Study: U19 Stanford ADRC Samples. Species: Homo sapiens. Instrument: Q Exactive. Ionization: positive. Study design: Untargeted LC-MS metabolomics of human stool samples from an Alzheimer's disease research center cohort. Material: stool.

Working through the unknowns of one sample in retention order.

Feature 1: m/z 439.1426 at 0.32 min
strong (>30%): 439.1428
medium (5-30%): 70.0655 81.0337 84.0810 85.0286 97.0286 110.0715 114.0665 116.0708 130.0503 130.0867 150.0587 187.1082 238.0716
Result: By mass alone: 130.0867 C6H12NO2+, 130.0503 C5H8NO3+, 116.0708 C5H10NO2+, 114.0665 C4H8N3O+, 110.0715 C5H8N3+, 97.0286 C5H5O2+, 85.0286 C4H5O2+, 84.0810 C5H10N+, 81.0337 C5H5O+, 70.0655 C4H8N+. Often a marker: 110.0715 (histidine immonium), 84.0810 (lysine or pipecolate immonium), 70.0655 (proline immonium); isomers are possible.

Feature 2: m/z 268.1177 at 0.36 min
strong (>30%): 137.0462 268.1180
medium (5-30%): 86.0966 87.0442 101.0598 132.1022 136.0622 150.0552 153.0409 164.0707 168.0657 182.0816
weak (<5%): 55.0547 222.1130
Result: By mass alone: 168.0657 C8H10NO3+, 137.0462 C5H5N4O+, 136.0622 C5H6N5+, 132.1022 C6H14NO2+, 101.0598 C5H9O2+, 87.0442 C4H7O2+, 86.0966 C5H12N+. Often a marker: 86.0966 (leucine or isoleucine immonium); isomers are possible.

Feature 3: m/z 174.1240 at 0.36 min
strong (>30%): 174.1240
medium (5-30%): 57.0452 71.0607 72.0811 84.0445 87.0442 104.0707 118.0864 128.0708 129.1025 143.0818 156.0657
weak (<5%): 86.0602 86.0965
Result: Ion C7H16N3O2+, likely [M+H]+ of C7H15N3O2; structure open. Class: Carboxylic acids and derivatives.
Ranked candidates for C7H15N3O2 [M+H]+: 0.12 CN=C(NC)NCCCC(=O)O (in silico); 0.88 none of these
Peak formulas, by exact mass: 57.0452 C2H5N2+; 71.0607 C3H7N2+; 72.0811 C4H10N+; 84.0445 C4H6NO+ loss of C3H10N2O; 86.0602 C4H8NO+ loss of C3H8N2O; 86.0965 C5H12N+ loss of C2H4N2O2; 87.0442 C4H7O2+ loss of C3H9N3; 104.0707 C4H10NO2+ loss of C3H6N2; 118.0864 C5H12NO2+ loss of C2H4N2; 128.0708 C6H10NO2+ loss of CH6N2; 129.1025 C6H13N2O+ loss of CH3NO; 143.0818 C6H11N2O2+ loss of CH5N; 174.1240 C7H16N3O2+ (precursor)
